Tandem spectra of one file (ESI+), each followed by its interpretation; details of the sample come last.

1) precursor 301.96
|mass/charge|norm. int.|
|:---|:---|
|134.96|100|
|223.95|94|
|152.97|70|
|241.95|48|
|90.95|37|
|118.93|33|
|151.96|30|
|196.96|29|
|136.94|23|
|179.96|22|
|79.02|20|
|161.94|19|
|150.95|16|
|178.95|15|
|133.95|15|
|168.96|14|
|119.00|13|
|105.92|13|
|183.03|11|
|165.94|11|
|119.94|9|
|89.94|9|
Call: Reads as inorganic or metal-containing ion. It comes off at 8.5 min.

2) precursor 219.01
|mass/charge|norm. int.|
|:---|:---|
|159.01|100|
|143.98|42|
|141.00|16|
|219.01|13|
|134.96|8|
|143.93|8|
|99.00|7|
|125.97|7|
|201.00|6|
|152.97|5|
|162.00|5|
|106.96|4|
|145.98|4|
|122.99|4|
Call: Reads as inorganic or metal-containing ion. A better scan would help confirm this. It comes off at 8.2 min.

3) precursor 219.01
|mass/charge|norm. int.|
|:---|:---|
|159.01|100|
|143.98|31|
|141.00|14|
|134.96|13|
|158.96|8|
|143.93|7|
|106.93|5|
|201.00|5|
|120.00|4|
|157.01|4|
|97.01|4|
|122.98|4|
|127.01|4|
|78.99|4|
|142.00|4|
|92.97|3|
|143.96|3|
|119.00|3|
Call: Reads as inorganic or metal-containing ion. A better scan would help confirm this. It comes off at 8.4 min.

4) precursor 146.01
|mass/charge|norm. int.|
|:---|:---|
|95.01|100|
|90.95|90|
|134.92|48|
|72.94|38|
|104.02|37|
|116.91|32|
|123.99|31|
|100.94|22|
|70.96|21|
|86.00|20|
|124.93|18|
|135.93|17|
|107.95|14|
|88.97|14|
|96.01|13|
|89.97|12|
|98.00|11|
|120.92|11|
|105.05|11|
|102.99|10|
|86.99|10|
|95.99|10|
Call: Reads as inorganic or metal-containing ion. It comes off at 8.4 min.

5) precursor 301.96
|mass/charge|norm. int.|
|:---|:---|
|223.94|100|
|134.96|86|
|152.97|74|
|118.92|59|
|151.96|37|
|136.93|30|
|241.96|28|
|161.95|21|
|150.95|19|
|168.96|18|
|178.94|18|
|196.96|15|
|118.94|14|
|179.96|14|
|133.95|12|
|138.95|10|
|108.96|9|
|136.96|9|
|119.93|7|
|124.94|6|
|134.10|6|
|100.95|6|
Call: Reads as inorganic or metal-containing ion. It comes off at 8.2 min.

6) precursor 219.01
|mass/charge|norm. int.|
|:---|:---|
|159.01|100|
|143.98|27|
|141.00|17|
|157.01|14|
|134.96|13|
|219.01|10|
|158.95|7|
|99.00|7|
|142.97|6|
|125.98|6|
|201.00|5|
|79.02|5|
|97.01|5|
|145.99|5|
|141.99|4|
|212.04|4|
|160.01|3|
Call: Reads as inorganic or metal-containing ion. A better scan would help confirm this. It comes off at 8.5 min.

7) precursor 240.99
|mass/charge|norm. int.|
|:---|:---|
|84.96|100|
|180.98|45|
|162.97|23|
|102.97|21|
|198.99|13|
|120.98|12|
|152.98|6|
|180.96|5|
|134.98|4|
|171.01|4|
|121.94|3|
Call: Reads as inorganic or metal-containing ion. It comes off at 8.4 min.

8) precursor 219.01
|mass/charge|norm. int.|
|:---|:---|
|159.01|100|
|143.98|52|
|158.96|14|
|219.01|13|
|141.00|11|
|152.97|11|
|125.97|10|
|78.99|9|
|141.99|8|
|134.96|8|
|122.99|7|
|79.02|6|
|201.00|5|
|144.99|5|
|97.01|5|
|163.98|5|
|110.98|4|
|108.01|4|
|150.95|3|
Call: Reads as inorganic or metal-containing ion. A better scan would help confirm this. It comes off at 8.3 min.

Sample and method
Instrument: Maxis II HD Bruker q-TOF
Run details: run type: standard
Data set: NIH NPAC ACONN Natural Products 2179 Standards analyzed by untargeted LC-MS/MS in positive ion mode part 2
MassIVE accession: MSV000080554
